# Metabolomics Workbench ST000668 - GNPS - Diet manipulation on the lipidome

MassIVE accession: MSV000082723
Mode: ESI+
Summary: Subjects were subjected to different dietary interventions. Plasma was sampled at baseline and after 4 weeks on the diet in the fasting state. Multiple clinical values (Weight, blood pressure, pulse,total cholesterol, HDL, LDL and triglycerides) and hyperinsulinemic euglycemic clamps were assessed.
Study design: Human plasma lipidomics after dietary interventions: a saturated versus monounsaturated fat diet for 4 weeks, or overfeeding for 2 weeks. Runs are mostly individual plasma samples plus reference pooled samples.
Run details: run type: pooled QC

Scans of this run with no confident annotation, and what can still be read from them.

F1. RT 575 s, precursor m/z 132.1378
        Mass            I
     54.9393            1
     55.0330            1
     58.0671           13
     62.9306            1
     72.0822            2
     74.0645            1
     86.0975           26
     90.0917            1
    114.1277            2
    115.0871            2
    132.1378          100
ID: Ion formula probably C7H18NO+. This spectrum alone may not be enough to confirm it.

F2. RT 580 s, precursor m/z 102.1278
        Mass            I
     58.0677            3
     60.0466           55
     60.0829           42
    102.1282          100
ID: Ion formula probably C6H16N+.

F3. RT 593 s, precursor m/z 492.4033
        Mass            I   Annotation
     60.0829            4
    102.1282          100
    149.0231           10    C8H5O3+
    167.0320            3
    279.1556            2
    363.1702            4
    391.2834           13  C24H39O4+
    419.2323            2
    436.3391           13
    475.2962            4
    492.4022           27  precursor
ID: Ion formula probably C30H54NO4+. This spectrum alone may not be enough to confirm it.

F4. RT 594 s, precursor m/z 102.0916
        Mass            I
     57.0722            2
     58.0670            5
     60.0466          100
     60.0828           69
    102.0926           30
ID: Ion formula probably C5H12NO+. Some main peaks are unassigned, so the spectrum may be mixed.

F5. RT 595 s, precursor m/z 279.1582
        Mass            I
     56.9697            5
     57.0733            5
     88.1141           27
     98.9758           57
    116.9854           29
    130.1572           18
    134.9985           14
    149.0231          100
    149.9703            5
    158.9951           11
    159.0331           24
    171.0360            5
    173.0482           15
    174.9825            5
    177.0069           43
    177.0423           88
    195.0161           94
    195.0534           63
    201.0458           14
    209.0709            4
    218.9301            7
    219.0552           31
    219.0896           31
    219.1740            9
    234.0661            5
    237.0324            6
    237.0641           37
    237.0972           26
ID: Ion formula C16H23O4+; adduct and structure open. Possibly formed in the source. Some main peaks are unassigned, so the spectrum may be mixed.

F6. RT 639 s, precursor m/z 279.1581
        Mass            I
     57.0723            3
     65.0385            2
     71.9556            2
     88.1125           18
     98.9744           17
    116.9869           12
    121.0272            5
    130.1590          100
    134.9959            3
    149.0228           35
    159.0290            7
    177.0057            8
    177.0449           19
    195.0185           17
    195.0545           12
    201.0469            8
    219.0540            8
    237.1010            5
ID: Ion formula probably C16H23O4+. Some main peaks are unassigned, so the spectrum may be mixed.

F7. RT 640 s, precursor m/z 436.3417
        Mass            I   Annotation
    149.0228          100    C8H5O3+
    167.0334           11    C8H7O4+
    191.0696            4
    209.0802            3
    279.1570            6
    383.3306            3
    391.2825           16  C24H39O4+
ID: Ion formula probably C26H46NO4+. This spectrum alone may not be enough to confirm it.

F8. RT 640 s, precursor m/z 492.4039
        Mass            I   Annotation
     60.0839            3
    102.1280          100
    149.0231            9    C8H5O3+
    167.0330            3
    191.0686            2
    209.0818            3
    279.1590            3
    383.3266            2
    391.2843           11  C24H39O4+
    436.3386            3
    449.3396            3
    475.3000            2
    492.4017           11  precursor
ID: Ion formula probably C30H54NO4+. A better scan would help confirm this.

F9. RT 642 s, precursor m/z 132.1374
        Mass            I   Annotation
     55.0298            3
     58.0670            3
     58.0745            3
     72.0894            5
     86.0964           27    C5H12N+
    132.1375          100  precursor
ID: C7H18NO+; most likely C7H17NO as [M+H]+. No structure assigned.

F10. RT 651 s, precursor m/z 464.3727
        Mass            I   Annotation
     74.0975           11
    130.1579           10
    149.0236            3
    383.2369            5
    383.2680            4
    383.3315          100   C27H43O+
    464.3659           11
ID: Ion formula probably C28H50NO4+.

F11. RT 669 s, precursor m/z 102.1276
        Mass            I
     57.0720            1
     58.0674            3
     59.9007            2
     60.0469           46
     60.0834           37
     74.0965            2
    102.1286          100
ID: Ion formula probably C6H16N+.

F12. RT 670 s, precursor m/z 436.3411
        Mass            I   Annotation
    149.0235          100    C8H5O3+
    167.0345           13    C8H7O4+
    191.0717            5
    209.0809            8  C11H13O4+
    279.1584           10  C16H23O4+
    301.1388            4
    383.3291           13
    391.2858           24
    391.3082            2
    413.2662           55
ID: C26H46NO4+; most likely C26H42O4 as [M+NH4]+. No structure assigned. A better scan would help confirm this.

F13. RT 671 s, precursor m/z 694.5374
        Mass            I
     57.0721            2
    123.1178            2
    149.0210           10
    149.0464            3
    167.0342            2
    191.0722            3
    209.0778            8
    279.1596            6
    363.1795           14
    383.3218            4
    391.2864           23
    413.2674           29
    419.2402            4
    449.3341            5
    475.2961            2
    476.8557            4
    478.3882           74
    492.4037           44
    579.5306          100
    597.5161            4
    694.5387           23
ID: Ion formula probably C37H77NO8P+.

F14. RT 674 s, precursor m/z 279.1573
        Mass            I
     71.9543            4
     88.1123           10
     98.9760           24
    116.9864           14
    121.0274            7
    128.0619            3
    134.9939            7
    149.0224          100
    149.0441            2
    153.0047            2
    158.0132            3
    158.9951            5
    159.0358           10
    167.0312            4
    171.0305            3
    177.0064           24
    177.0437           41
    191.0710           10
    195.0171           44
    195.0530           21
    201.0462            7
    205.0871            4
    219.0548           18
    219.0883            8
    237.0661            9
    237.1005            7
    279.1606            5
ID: C16H23O4+; most likely C16H22O4 as [M+H]+. No structure assigned. Some main peaks are unassigned, so the spectrum may be mixed.

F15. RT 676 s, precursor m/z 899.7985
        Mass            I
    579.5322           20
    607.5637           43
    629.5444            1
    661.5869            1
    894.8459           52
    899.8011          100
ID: Ion formula probably C56H108NaO6+. Likely class: Glycerolipids.
